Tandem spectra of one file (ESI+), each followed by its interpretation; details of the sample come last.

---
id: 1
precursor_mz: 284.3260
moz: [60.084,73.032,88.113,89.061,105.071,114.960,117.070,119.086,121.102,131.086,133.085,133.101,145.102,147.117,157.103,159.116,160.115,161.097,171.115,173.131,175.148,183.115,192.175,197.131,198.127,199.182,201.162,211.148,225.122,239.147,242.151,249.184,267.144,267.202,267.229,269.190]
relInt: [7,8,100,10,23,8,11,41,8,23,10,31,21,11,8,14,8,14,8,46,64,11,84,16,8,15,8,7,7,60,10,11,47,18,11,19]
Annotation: Unknown. Observed at 165 s.

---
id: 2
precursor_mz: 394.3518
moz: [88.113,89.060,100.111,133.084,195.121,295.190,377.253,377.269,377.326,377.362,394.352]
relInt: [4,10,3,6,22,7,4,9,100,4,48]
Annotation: Mass differences fit NH3 to 377.326. Low-mass fragments fit 89.060 C4H9O2+. Observed at 138 s.

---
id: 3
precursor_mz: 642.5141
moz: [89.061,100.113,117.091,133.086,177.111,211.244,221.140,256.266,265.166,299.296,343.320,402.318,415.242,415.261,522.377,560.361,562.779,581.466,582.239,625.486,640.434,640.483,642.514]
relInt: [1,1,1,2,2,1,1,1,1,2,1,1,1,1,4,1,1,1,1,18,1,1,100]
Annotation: Tentatively CCCCCCCCCCCCCCCOCCOCCOCCOCCOCCOCCOCCOCCOCCO or a related isomer (C33H68O10, [M+NH4]+). (p = 0.58). Observed at 170 s.
Candidates for C33H68O10 [M+NH4]+, with the chance of each: CCCCCCCCCCCCCCCOCCOCCOCCOCCOCCOCCOCCOCCOCCO (0.58); something else (0.42)
Peaks: 133.086: C6H13O3+; 177.111: C8H17O4+; 221.140: C10H21O5+; 299.296: C19H39O2+; 343.320: C21H43O3+; 581.466: C31H65O9+; 625.486: C33H69O10+; 642.514: C33H72NO10+ (precursor)

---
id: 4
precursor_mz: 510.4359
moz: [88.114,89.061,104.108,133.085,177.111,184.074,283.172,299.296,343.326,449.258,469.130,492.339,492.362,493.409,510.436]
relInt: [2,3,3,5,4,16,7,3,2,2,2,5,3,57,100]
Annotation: Ion formula probably C27H60NO7+. This spectrum alone may not be enough to confirm it. (p = 0.77). Observed at 178 s.
Candidates for C27H56O7 [M+NH4]+, with the chance of each: CCCCCCCCCCCCCCCOCCOCCOCCOCCOCCOCCO (0.41); something else (0.59)
Peaks: 493.409: C27H57O7+; 510.436: C27H60NO7+ (precursor)

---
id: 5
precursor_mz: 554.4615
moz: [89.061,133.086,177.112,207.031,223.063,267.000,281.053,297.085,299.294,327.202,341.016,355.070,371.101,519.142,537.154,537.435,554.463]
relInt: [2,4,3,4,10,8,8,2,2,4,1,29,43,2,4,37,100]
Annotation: Mass differences fit NH3 to 537.435. Low-mass fragments fit 89.061 C4H9O2+. Observed at 175 s.

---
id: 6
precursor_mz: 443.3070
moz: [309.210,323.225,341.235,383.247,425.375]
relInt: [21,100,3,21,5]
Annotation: Ranked ion formulas (unconfirmed): C30H39N2O+ (score 0.25, explains 77%). Observed at 190 s.

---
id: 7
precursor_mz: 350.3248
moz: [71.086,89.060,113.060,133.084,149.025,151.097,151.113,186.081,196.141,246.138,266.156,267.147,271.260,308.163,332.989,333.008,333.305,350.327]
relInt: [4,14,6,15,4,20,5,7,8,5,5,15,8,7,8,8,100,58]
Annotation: Ion formula probably C19H44NO4+. Observed at 137 s.

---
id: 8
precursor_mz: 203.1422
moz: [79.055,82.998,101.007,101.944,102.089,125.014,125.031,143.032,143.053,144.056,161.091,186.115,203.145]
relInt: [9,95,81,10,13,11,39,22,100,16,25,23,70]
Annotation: Mass differences fit NH3 to 186.115. Low-mass fragments fit 79.055 C6H7+. Observed at 158 s.

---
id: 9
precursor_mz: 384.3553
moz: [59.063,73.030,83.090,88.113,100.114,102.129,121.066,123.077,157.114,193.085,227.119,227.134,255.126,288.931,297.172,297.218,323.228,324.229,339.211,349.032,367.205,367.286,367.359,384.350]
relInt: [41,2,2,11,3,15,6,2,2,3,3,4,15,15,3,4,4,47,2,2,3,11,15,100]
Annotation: Low-mass fragments fit 121.066 C8H9O+, 102.129 C6H16N+, 88.113 C5H14N+. Observed at 182 s.

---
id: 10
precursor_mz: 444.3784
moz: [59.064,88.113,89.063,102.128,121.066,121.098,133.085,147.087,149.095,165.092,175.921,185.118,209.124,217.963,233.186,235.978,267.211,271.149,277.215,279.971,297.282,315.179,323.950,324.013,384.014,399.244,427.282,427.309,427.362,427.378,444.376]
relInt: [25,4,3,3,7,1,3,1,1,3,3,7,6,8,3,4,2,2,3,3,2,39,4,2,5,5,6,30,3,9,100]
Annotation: Low-mass fragments fit 165.092 C10H13O2+, 121.066 C8H9O+, 102.128 C6H16N+, 88.113 C5H14N+. Observed at 172 s.

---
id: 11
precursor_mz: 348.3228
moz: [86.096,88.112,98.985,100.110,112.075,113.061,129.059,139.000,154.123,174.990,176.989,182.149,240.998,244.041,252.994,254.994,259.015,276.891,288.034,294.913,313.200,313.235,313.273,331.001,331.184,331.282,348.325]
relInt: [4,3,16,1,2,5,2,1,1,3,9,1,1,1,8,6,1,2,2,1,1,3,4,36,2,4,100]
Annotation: Low-mass fragments fit 113.061 C6H9O2+, 88.112 C5H14N+, 86.096 C5H12N+. Observed at 210 s.

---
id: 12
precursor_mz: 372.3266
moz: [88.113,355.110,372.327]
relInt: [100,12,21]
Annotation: Low-mass fragments fit 88.113 C5H14N+. Ranked ion formulas (unconfirmed): C25H42NO+ (score 0.87, explains 50%). If right, neutral C25H41NO, [M+H]+. Observed at 159 s.

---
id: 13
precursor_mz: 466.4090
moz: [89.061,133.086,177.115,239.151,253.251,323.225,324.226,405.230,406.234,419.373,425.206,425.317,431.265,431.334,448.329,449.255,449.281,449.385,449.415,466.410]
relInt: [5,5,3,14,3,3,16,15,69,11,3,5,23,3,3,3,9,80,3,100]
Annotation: Ion formula probably C25H56NO6+. This scan alone may not settle the call. Observed at 187 s.

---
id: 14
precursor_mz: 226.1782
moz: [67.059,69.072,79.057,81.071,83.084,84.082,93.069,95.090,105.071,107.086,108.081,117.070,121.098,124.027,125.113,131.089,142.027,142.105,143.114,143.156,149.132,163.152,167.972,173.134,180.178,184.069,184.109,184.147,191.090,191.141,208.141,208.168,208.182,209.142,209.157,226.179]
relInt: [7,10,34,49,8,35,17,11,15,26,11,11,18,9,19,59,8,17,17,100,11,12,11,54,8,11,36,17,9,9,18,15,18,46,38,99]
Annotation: Mass differences fit H2O to 208.168. Low-mass fragments fit 149.132 C11H17+. Observed at 199 s.

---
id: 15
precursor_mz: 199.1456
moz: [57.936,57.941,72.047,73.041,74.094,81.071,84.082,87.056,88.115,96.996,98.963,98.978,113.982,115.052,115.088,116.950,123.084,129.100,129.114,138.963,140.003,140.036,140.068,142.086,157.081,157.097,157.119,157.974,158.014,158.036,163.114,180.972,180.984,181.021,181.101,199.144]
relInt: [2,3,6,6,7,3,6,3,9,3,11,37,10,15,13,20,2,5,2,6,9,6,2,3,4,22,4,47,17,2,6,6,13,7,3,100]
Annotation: Low-mass fragments fit 87.056 C3H7N2O+, 84.082 C5H10N+, 81.071 C6H9+, 73.041 C2H5N2O+. Observed at 147 s.

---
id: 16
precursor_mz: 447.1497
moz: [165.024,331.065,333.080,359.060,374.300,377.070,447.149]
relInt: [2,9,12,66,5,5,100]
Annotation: Likely formula C24H22N4O3S ([M+H]+, ion C24H23N4O3S+). (p = 0.80). Observed at 180 s.
Candidates for C24H22N4O3S [M+H]+, with the chance of each: CCCCCOC(=O)C(C#N)=C1NC(=Nc2nc3ccc(OC)cc3s2)c2ccccc21 (0.48); [C-]#[N+]C(C(=O)OCCCCC)=C1NC(=Nc2nc3ccc(OC)cc3s2)c2ccccc21 (0.07); something else (0.45)
Peaks: 331.065: C18H11N4OS+; 359.060: C19H11N4O2S+; 377.070: C19H13N4O3S+; 447.149: C24H23N4O3S+ (precursor)

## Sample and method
Source: Mus musculus
Sample: enos background: +/+; genotype: db/db; material: retina; health: diabetic
Dataset: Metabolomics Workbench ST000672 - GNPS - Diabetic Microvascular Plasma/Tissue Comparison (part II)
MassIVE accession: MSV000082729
